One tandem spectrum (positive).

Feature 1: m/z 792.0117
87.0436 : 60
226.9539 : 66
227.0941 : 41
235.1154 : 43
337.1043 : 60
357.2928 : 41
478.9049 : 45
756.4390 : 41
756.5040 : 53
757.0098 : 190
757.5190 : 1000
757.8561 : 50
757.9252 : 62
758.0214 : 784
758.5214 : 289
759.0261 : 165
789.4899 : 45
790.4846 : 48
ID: Mass differences fit H2S to 758.0214. Fragments with one fitting formula: 87.0436 C4H7O2+. Observed at 8.4 min.

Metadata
Sample origin: Homo sapiens
Mass spectrometer: maXis
Preparation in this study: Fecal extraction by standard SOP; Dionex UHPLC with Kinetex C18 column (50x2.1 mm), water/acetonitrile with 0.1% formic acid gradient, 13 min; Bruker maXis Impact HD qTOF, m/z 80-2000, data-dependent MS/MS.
Material: feces
Study: Danone fermentation study
